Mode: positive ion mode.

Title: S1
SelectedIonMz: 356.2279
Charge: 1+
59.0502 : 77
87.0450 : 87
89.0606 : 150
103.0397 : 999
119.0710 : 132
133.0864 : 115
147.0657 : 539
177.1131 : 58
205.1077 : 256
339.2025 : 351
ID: Fragments with one fitting formula: 133.0864 C6H13O3+, 119.0710 C5H11O3+, 103.0397 C4H7O3+, 89.0606 C4H9O2+, 87.0450 C4H7O2+. RT 2.5 min.

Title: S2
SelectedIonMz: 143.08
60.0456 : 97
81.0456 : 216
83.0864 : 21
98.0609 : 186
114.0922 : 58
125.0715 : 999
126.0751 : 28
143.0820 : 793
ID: Unassigned. RT 3.7 min.

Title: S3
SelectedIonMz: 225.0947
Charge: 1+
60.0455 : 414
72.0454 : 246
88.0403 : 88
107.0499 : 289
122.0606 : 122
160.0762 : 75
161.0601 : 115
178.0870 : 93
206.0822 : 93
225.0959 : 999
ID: The ion is C11H14NO4+. The selected precursor is its M+1 isotope peak. RT 3.8 min.

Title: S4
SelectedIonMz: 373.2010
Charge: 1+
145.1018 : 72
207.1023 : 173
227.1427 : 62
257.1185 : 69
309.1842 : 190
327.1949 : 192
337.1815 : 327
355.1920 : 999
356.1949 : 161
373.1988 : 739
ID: Fragments with one fitting formula: 145.1018 C11H13+. RT 4.1 min.

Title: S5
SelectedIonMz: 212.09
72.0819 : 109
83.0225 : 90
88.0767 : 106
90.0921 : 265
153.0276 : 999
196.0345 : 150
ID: Fragments with one fitting formula: 90.0921 C4H12NO+, 88.0767 C4H10NO+. RT 4.7 min.

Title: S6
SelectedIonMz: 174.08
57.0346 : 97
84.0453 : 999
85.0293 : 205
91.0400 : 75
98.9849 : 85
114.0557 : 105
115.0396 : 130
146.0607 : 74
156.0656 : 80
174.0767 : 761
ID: Unknown. RT 6.0 min.

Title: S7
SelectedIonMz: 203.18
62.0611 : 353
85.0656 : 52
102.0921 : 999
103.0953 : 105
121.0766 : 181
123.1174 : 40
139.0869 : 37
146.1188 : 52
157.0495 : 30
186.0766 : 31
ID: The ion at 102.0921 would be the monomer if this is a proton-bound dimer. RT 6.7 min.

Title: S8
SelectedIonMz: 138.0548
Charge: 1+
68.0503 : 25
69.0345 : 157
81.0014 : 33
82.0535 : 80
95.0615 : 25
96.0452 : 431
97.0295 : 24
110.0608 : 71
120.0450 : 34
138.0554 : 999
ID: Fragments with one fitting formula: 110.0608 C6H8NO+, 97.0295 C5H5O2+, 96.0452 C5H6NO+, 68.0503 C4H6N+. RT 6.7 min.

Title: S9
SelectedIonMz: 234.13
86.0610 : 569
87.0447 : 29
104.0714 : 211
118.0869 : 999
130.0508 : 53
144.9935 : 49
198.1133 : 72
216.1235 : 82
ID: Not annotated. RT 6.7 min.

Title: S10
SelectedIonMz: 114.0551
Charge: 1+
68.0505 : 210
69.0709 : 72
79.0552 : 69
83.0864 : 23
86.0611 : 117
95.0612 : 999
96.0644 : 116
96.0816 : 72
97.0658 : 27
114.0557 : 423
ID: Fragments with one fitting formula: 86.0611 C4H8NO+. RT 6.8 min.

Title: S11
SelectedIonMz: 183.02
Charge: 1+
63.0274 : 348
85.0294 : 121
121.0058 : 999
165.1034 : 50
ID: No confident match or formula. RT 8.3 min.

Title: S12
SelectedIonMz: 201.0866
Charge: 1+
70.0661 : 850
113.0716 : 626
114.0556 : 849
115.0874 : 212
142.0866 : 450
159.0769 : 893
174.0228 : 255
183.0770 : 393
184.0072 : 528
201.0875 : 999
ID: Fragments with one fitting formula: 159.0769 C6H11N2O3+, 142.0866 C7H12NO2+, 115.0874 C5H11N2O+, 114.0556 C5H8NO2+, 113.0716 C5H9N2O+, 70.0661 C4H8N+. RT 10.3 min.

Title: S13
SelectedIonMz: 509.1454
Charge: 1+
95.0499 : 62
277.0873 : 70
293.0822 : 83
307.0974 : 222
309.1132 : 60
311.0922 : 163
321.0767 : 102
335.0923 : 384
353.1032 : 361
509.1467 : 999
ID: Fragments with one fitting formula: 95.0499 C6H7O+. RT 10.5 min.

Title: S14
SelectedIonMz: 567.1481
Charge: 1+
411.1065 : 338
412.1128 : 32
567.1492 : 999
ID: No annotation. RT 10.5 min.

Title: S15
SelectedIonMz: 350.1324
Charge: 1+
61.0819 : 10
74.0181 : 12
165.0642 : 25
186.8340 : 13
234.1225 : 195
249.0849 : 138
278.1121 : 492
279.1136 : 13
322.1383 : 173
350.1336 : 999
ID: No confident match or formula. RT 11.3 min.

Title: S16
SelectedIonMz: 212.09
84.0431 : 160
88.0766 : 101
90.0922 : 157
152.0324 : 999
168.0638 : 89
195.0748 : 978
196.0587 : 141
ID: Fragments with one fitting formula: 90.0922 C4H12NO+, 88.0766 C4H10NO+. RT 11.7 min.

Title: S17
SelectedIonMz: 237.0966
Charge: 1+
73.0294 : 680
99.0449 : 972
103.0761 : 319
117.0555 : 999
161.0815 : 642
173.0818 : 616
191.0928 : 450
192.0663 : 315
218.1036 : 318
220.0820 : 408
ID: Fragments with one fitting formula: 117.0555 C5H9O3+, 103.0761 C5H11O2+, 99.0449 C5H7O2+, 73.0294 C3H5O2+. RT 11.7 min.

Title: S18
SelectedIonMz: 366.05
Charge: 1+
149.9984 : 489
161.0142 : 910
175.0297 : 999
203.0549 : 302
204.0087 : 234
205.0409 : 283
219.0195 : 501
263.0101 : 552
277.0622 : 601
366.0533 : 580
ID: Not annotated. RT 12.0 min.

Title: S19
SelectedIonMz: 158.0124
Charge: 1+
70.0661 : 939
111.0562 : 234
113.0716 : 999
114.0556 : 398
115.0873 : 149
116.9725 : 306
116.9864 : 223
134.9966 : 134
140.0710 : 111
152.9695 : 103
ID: Unknown. RT 13.2 min.

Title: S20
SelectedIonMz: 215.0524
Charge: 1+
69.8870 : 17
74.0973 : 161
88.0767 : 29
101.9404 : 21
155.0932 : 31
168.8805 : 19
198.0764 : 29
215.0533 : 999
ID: Unassigned. RT 13.2 min.

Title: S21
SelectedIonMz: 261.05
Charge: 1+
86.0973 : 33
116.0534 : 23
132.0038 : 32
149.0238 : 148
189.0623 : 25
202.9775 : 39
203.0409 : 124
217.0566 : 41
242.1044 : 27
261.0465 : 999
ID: No annotation. RT 14.2 min.

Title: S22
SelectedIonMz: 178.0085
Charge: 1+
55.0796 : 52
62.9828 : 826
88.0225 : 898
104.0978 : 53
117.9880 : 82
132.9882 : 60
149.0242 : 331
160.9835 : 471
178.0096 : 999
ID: Reads as inorganic or metal-containing ion. A better scan would help confirm this. RT 14.3 min.

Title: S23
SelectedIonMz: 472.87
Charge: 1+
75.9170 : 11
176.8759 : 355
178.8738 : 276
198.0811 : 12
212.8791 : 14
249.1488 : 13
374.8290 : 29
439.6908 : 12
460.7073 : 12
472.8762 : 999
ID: Reads as inorganic or metal-containing ion. RT 15.1 min.

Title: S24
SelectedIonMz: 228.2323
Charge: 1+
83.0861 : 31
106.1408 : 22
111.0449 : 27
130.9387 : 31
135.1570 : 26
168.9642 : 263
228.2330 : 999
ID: Fragments with one fitting formula: 83.0861 C6H11+. RT 16.5 min.

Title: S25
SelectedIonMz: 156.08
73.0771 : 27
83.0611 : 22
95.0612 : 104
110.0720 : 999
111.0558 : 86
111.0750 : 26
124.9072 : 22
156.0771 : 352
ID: No confident match or formula. RT 18.3 min.

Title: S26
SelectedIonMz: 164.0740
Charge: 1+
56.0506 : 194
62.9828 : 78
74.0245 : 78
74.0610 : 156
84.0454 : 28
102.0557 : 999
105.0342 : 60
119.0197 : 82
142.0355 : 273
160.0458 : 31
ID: Fragments with one fitting formula: 102.0557 C4H8NO2+, 74.0610 C3H8NO+, 74.0245 C2H4NO2+. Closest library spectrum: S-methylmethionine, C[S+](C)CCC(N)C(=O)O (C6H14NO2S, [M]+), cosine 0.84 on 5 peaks; too weak to name it. RT 18.6 min.

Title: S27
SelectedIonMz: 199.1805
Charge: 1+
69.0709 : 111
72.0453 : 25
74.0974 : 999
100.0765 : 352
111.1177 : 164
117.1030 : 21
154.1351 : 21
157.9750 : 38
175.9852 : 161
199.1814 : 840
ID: Fragments with one fitting formula: 111.1177 C8H15+, 100.0765 C5H10NO+, 74.0974 C4H12N+. RT 27.0 min.

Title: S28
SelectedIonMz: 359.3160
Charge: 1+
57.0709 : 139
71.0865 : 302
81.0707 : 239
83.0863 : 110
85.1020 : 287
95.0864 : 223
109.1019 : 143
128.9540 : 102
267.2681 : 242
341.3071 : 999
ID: Fragments with one fitting formula: 109.1019 C8H13+, 95.0864 C7H11+, 85.1020 C6H13+, 83.0863 C6H11+, 81.0707 C6H9+, 71.0865 C5H11+. RT 40.8 min.

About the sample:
Species: Caulobacter_sp
Acquired on: Q Exactive
Preparation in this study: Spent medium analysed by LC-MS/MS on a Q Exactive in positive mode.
Sample metadata: material: spent medium; method: Q Exactive, positive mode, LC-MS/MS; treatment: bacterial isolate incubation in plant exudates; strain: URHA0033
Data set: Avena isolates exudates uptake
Accession: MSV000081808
